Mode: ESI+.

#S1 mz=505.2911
70.0655(1000) C4H8N+
72.0812(163) C4H10N+
84.0810(76) C5H10N+
86.0966(822) C5H12N+
120.0809(276)
159.0922(95) C10H11N2+
229.1550(514) C11H21N2O3+
243.1341(77) C11H19N2O4+
263.1400(109) C14H19N2O3+
279.1336(232) C14H19N2O4+
Best ion formula, uncertain: C27H41N2O7+. Estimated probability 0.53. Observed at 2.5 min.

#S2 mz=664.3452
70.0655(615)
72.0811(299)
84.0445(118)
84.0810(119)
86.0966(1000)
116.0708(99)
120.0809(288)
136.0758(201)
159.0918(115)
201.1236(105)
Fragments with one fitting formula: 159.0918 C10H11N2+, 116.0708 C5H10NO2+, 86.0966 C5H12N+, 84.0810 C5H10N+, 84.0445 C4H6NO+, 72.0811 C4H10N+, 70.0655 C4H8N+. Possible markers: 86.0966 (leucine or isoleucine immonium), 70.0655 (proline immonium). Observed at 2.5 min.

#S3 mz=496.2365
70.0655(496) C4H8N+
72.0812(263) C4H10N+
84.0446(146) C4H6NO+
84.0810(250) C5H10N+
86.0966(1000) C5H12N+
110.0714(269) C5H8N3+
116.0708(135) C5H10NO2+
120.0810(196)
136.0759(347) C8H10NO+
210.1293(214) C15H16N+
Likely formula C20H35N5O8 ([M+Na]+, ion C20H35N5NaO8+). This ion alone may not settle the call. Estimated probability 0.79. Observed at 1.8 min.

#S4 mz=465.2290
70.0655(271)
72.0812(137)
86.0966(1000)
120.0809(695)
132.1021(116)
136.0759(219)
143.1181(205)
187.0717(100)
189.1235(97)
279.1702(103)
Fragments with one fitting formula: 86.0966 C5H12N+, 72.0812 C4H10N+, 70.0655 C4H8N+. Possible markers: 86.0966 (leucine or isoleucine immonium), 70.0655 (proline immonium). Observed at 2.5 min.

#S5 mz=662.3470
70.0655(858) C4H8N+
72.0812(426) C4H10N+
86.0966(1000) C5H12N+
101.0712(197) C4H9N2O+
120.0810(194)
129.1023(210) C6H13N2O+
173.1288(400) C8H17N2O2+
201.1235(315) C9H17N2O3+
215.1397(203) C10H19N2O3+
279.1339(302)
Likely formula C31H47N7O9 ([M+H]+, ion C31H48N7O9+). A better scan would help confirm this. Estimated probability 0.74. Observed at 2.3 min.
Possible structures for C31H47N7O9 [M+H]+ (probability): CC(C)C(NC(=O)C(N)CCC(N)=O)C(=O)NCC(=O)NC(C(=O)N1CCCC1C(=O)NC(Cc1ccc(O)cc1)C(=O)O)C(C)C (in silico) (13%) | something else (87%)

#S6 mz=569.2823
70.0655(774) C4H8N+
72.0812(403) C4H10N+
74.0603(137) C3H8NO+
84.0810(192) C5H10N+
86.0966(1000) C5H12N+
116.0707(196) C5H10NO2+
120.0809(480)
136.0759(175) C8H10NO+
159.0916(160) C10H11N2+
229.1551(192) C11H21N2O3+
Best ion formula, uncertain: C26H41N4O10+. This ion alone may not settle the call. Estimated probability 0.88. Observed at 2.5 min.

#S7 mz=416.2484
70.0655(166) C4H8N+
72.0812(350) C4H10N+
86.0966(742) C5H12N+
110.0714(1000) C5H8N3+
120.0810(197)
143.1181(138) C7H15N2O+
212.1187(92) C13H14N3+
257.1398(217) C13H21O5+
285.1337(237)
286.1386(94)
Likely formula C18H33N5O6 ([M+H]+, ion C18H34N5O6+). A better scan would help confirm this. Estimated probability 0.78. Observed at 2.0 min.

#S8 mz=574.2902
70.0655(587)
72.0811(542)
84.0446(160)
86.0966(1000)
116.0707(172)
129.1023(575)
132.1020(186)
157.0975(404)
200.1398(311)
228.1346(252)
Fragments with one fitting formula: 116.0707 C5H10NO2+, 86.0966 C5H12N+, 84.0446 C4H6NO+, 72.0811 C4H10N+, 70.0655 C4H8N+. Possible markers: 86.0966 (leucine or isoleucine immonium), 84.0446 (glutamate or glutamine fragment), 70.0655 (proline immonium). Observed at 1.8 min.

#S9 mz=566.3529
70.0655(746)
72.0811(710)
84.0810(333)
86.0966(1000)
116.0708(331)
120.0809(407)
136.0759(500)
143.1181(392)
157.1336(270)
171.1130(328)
Fragments with one fitting formula: 116.0708 C5H10NO2+, 86.0966 C5H12N+, 84.0810 C5H10N+, 72.0811 C4H10N+, 70.0655 C4H8N+. Possible markers: 86.0966 (leucine or isoleucine immonium), 84.0810 (lysine or pipecolate immonium), 70.0655 (proline immonium). Observed at 1.8 min.

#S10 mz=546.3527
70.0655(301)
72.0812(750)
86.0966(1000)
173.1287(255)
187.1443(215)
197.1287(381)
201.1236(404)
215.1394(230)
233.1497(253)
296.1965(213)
Fragments with one fitting formula: 86.0966 C5H12N+, 72.0812 C4H10N+, 70.0655 C4H8N+. Possible markers: 86.0966 (leucine or isoleucine immonium), 70.0655 (proline immonium). Observed at 2.6 min.

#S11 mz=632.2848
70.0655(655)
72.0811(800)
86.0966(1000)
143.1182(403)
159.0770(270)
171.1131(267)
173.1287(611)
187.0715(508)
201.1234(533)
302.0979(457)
Fragments with one fitting formula: 86.0966 C5H12N+, 72.0811 C4H10N+, 70.0655 C4H8N+. Possible markers: 86.0966 (leucine or isoleucine immonium), 70.0655 (proline immonium). Observed at 1.8 min.

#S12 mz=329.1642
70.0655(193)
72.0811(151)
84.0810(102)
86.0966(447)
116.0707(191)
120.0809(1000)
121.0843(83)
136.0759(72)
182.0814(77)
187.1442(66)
Fragments with one fitting formula: 116.0707 C5H10NO2+, 86.0966 C5H12N+, 84.0810 C5H10N+, 72.0811 C4H10N+, 70.0655 C4H8N+. Possible markers: 86.0966 (leucine or isoleucine immonium), 70.0655 (proline immonium). Formula candidates: C14H25N4O3S+, score 0.21. Observed at 1.8 min.

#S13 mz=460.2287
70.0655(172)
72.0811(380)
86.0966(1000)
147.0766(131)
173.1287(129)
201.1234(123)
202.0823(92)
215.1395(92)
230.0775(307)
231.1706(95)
Fragments with one fitting formula: 147.0766 C5H11N2O3+, 86.0966 C5H12N+, 72.0811 C4H10N+, 70.0655 C4H8N+. Possible markers: 70.0655 (proline immonium). Observed at 1.9 min.

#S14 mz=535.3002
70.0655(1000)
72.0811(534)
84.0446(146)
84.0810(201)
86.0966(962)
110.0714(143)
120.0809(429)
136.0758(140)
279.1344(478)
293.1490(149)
Fragments with one fitting formula: 86.0966 C5H12N+, 84.0810 C5H10N+, 84.0446 C4H6NO+, 72.0811 C4H10N+, 70.0655 C4H8N+. Possible markers: 86.0966 (leucine or isoleucine immonium), 84.0810 (lysine or pipecolate immonium), 70.0655 (proline immonium). Formula candidates: C28H43N2O8+, score 0.13. Observed at 2.3 min.

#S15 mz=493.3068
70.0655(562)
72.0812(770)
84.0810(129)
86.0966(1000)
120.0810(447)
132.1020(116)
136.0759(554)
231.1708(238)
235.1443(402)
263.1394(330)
Fragments with one fitting formula: 86.0966 C5H12N+, 84.0810 C5H10N+, 72.0812 C4H10N+, 70.0655 C4H8N+. Possible markers: 86.0966 (leucine or isoleucine immonium), 70.0655 (proline immonium). Formula candidates: C30H41N2O4+, score 0.28. Observed at 2.6 min.

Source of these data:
Organism: Mus musculus
Acquired on: Q Exactive
Study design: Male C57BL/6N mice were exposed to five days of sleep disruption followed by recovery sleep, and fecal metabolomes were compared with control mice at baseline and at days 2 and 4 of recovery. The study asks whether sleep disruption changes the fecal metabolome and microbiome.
Sample metadata: method: C18 UHPLC, Q Exactive, positive mode; material: feces; strain: C57BL/6N
Data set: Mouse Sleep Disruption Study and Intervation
Tags: Sleep Disruption
MassIVE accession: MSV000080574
